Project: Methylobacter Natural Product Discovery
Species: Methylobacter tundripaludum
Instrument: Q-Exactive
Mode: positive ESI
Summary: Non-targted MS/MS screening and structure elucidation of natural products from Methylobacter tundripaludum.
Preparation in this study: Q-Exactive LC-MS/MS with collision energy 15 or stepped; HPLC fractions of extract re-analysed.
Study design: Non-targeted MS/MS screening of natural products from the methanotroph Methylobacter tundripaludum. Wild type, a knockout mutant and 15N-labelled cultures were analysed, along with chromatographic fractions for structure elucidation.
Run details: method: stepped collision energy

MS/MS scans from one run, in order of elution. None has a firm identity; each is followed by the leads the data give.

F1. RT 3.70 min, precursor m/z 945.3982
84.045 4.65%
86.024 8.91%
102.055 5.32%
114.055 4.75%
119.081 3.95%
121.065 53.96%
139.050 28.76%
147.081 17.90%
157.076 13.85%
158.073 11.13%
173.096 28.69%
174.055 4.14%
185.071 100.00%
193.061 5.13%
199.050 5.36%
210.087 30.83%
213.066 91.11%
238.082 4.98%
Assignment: Fragments with one fitting formula: 157.076 C10H9N2+, 139.050 C6H7N2O2+, 121.065 C8H9O+, 102.055 C4H8NO2+, 86.024 C3H4NO2+.

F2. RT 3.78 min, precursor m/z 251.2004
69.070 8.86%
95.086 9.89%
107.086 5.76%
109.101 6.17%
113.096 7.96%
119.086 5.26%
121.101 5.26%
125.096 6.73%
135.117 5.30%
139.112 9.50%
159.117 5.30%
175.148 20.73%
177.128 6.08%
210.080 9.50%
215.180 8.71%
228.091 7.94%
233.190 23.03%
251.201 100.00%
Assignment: Likely formula C16H26O2 ([M+H]+, ion C16H27O2+). (p = 0.74).
Peak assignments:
251.201: precursor
233.190: C16H25O+ loss of H2O
215.180: C16H23+ loss of 2 H2O
177.128: C12H17O+ loss of C4H10O
175.148: C13H19+ loss of C3H8O2
139.112: C9H15O+
135.117: C10H15+
125.096: C8H13O+
121.101: C9H13+
119.086: C9H11+
113.096: C7H13O+
109.101: C8H13+
107.086: C8H11+
95.086: C7H11+
69.070: C5H9+

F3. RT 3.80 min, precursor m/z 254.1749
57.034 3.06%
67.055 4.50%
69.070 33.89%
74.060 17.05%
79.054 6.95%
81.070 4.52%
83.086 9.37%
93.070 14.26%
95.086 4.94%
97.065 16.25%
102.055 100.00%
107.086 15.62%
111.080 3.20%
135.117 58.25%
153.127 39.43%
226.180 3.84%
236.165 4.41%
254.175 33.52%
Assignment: Tentatively the lipid FA 10:1 amide of homoserine lactone (C14H23NO3, [M+H]+). (p = 0.64).
Peak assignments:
254.175: precursor
236.165: C14H22NO2+ loss of H2O
153.127: C10H17O+
135.117: C10H15+
107.086: C8H11+
102.055: C4H8NO2+
97.065: C6H9O+
95.086: C7H11+
93.070: C7H9+
83.086: C6H11+
81.070: C6H9+
79.054: C6H7+
74.060: C3H8NO+
69.070: C5H9+
67.055: C5H7+

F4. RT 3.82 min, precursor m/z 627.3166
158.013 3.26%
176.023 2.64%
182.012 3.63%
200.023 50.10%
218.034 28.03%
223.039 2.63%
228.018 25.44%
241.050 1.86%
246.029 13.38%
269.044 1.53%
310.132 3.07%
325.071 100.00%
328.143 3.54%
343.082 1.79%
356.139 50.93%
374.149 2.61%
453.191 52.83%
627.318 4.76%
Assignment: Unassigned.

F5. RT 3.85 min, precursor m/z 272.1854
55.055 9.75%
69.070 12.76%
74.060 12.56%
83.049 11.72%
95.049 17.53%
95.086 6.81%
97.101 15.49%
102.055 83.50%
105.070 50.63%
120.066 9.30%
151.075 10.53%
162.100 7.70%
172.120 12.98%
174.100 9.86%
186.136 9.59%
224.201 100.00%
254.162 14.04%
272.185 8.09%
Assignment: Likely formula C14H25NO4 ([M+H]+, ion C14H26NO4+). (p = 0.75).
Peak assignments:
272.185: precursor
120.066: C4H10NO3+
105.070: C8H9+
102.055: C4H8NO2+
97.101: C7H13+
95.086: C7H11+
95.049: C6H7O+
83.049: C5H7O+
74.060: C3H8NO+
69.070: C5H9+
55.055: C4H7+

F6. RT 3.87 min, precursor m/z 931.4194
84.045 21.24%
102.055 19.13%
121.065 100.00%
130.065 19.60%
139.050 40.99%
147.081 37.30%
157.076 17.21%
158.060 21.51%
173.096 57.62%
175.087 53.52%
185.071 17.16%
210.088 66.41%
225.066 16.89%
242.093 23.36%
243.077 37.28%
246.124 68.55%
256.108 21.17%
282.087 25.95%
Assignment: Ion formula probably C46H59N8O13+. (p = 0.59).
Peak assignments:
282.087: C15H12N3O3+
256.108: C14H14N3O2+
246.124: C13H16N3O2+
243.077: C13H11N2O3+
242.093: C13H12N3O2+
225.066: C13H9N2O2+
210.088: C9H12N3O3+
185.071: C11H9N2O+
175.087: C10H11N2O+
173.096: C12H13O+
158.060: C10H8NO+
157.076: C10H9N2+
147.081: C10H11O+
139.050: C6H7N2O2+
130.065: C9H8N+
121.065: C8H9O+
102.055: C4H8NO2+
84.045: C4H6NO+

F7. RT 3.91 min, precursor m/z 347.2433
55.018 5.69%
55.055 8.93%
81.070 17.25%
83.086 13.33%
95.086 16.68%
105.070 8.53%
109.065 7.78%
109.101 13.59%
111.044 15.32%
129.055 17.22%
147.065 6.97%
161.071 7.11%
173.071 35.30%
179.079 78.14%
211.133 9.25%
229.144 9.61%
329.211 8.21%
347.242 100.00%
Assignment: Fragments with one fitting formula: 129.055 C6H9O3+, 111.044 C6H7O2+, 109.101 C8H13+, 109.065 C7H9O+, 105.070 C8H9+, 95.086 C7H11+, 83.086 C6H11+, 81.070 C6H9+, 55.055 C4H7+, 55.018 C3H3O+.

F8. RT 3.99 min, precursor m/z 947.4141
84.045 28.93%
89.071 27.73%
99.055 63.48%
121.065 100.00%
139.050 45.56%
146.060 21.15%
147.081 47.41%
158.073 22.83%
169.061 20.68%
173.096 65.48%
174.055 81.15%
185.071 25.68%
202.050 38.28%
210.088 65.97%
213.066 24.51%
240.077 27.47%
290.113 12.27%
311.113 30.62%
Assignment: Ion formula probably C46H59N8O14+. A better scan would help confirm this. (p = 0.81).
Peak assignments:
290.113: C14H16N3O4+
240.077: C13H10N3O2+
213.066: C12H9N2O2+
210.088: C9H12N3O3+
202.050: C11H8NO3+
185.071: C11H9N2O+
174.055: C10H8NO2+
173.096: C12H13O+
169.061: C7H9N2O3+
158.073: C11H10O+•
147.081: C10H11O+
146.060: C9H8NO+
139.050: C6H7N2O2+
121.065: C8H9O+
99.055: C4H7N2O+
89.071: C3H9N2O+
84.045: C4H6NO+
